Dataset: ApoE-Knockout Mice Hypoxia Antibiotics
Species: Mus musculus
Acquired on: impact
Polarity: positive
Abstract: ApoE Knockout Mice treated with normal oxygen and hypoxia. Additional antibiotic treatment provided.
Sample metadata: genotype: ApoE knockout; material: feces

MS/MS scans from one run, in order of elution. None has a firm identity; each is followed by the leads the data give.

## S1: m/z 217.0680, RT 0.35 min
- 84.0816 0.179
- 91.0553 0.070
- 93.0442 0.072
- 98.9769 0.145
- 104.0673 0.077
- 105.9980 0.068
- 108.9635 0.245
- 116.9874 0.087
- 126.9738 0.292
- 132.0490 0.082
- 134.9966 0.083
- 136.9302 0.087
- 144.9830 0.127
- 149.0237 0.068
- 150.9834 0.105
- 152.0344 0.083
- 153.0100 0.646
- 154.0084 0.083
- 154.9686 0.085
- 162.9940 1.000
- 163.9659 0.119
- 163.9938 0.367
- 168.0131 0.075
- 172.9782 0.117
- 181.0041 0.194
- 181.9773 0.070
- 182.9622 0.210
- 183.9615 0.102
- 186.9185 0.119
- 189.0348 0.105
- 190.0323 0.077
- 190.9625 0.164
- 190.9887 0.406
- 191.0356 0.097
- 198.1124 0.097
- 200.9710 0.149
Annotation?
Neutral losses: C2H4 to 189.0348. Fragments with one fitting formula: 93.0442 C5H5N2+. No confident formula. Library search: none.

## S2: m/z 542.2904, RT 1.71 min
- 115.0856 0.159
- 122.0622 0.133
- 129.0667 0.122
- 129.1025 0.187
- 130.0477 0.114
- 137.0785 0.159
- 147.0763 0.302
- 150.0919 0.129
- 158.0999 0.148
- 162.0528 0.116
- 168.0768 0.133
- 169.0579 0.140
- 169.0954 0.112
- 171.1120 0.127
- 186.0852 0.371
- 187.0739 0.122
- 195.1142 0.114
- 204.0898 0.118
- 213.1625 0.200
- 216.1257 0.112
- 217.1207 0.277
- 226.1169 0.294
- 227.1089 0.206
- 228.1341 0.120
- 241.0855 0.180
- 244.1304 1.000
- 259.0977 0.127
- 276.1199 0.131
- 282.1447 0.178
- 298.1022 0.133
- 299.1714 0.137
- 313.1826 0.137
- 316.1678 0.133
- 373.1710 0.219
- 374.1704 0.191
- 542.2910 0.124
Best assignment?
Fragments with one fitting formula: 171.1120 C8H15N2O2+, 115.0856 C5H11N2O+. No confident formula. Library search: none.

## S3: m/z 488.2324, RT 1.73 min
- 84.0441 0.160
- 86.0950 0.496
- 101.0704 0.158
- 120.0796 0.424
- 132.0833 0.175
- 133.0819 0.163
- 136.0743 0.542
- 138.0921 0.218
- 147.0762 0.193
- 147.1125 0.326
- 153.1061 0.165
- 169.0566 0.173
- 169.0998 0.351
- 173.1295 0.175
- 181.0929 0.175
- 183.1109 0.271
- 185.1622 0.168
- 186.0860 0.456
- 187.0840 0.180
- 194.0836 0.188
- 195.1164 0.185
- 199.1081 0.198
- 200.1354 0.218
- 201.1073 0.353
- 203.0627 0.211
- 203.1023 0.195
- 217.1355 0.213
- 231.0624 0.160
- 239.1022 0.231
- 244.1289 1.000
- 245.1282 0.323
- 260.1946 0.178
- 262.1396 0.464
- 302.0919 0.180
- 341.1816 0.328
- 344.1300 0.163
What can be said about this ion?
Fragments with one fitting formula: 169.0998 C13H13+, 120.0796 C8H10N+, 101.0704 C4H9N2O+, 84.0441 C4H6NO+. Possible markers: 120.0796 (phenylalanine immonium), 84.0441 (glutamate or glutamine fragment). No confident formula. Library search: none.

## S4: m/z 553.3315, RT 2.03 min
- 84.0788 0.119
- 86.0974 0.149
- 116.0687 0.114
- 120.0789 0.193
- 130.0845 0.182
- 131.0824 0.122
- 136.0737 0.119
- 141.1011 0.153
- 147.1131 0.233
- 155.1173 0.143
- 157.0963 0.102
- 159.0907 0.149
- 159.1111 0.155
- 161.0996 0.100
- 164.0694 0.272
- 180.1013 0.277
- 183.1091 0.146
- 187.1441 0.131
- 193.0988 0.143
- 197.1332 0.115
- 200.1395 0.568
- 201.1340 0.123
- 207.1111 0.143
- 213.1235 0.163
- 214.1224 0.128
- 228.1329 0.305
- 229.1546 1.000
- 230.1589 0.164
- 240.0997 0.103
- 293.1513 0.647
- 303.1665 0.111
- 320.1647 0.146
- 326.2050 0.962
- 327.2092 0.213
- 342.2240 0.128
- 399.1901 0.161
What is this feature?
Likely formula C26H44N6O7 ([M+H]+, ion C26H45N6O7+). Likely class: Polypeptides. This scan alone may not settle the call. Estimated probability 0.85.
Peak assignments: m/z 326.2050 C16H28N3O4+ | m/z 293.1513 C20H21O2+ | m/z 240.0997 C15H14NO2+ | m/z 228.1329 C10H18N3O3+ | m/z 214.1224 C14H16NO+ | m/z 207.1111 C11H15N2O2+ | m/z 201.1340 C8H17N4O2+ | m/z 180.1013 C10H14NO2+ | m/z 164.0694 C9H10NO2+ | m/z 159.1111 C7H15N2O2+ | m/z 159.0907 C10H11N2+ | m/z 157.0963 C7H13N2O2+ | m/z 155.1173 C8H15N2O+ | m/z 141.1011 C7H13N2O+ | m/z 136.0737 C6H8N4+•
Possible structures for C26H44N6O7 [M+H]+ (probability): 29% CCC(C)C(NC(=O)C(N)CC(N)=O)C(=O)N1CCCC1C(=O)N1CCCC1C(=O)NC(CC(C)C)C(=O)O | 6% CCC(C)C(NC(=O)C1CCCN1C(=O)C1CCCN1C(=O)C(NC(=O)C(N)CC(N)=O)C(C)CC)C(=O)O (in silico) | 65% something else

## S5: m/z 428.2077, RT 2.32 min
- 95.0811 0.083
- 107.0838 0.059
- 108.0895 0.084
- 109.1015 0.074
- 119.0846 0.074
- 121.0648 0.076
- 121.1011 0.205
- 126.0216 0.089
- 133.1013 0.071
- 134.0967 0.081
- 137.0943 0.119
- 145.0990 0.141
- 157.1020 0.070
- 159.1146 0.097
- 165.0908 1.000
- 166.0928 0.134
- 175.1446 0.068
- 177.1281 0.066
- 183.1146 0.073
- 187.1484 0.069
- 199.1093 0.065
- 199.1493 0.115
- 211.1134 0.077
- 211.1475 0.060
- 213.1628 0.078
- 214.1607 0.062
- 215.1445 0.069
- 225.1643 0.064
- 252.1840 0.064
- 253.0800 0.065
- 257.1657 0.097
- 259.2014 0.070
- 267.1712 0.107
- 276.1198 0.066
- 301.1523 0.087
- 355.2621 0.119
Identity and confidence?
Best ion formula, uncertain: C21H34NO6S+. This scan alone may not settle the call. Estimated probability 0.84.
Peak assignments: m/z 215.1445 C12H23OS+ | m/z 214.1607 C12H24NS+ | m/z 213.1628 C16H21+ | m/z 211.1475 C16H19+ | m/z 211.1134 C12H19OS+ | m/z 165.0908 C10H13O2+ | m/z 133.1013 C10H13+ | m/z 126.0216 C2H8NO3S+ | m/z 121.1011 C9H13+ | m/z 121.0648 C8H9O+ | m/z 119.0846 C9H11+ | m/z 109.1015 C8H13+

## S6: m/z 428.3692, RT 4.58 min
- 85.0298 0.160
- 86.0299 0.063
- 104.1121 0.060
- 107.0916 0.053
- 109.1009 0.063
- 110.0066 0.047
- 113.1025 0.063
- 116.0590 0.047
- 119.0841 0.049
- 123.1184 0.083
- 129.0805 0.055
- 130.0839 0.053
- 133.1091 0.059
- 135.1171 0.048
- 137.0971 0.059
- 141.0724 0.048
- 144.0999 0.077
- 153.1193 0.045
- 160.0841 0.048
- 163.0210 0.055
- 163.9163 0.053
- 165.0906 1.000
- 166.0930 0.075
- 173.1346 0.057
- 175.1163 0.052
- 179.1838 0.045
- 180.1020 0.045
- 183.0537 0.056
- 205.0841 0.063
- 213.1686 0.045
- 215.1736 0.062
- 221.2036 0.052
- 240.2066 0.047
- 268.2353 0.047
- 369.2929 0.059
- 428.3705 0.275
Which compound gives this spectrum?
Fragments with one fitting formula: 165.0906 C10H13O2+, 109.1009 C8H13+. No confident formula. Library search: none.
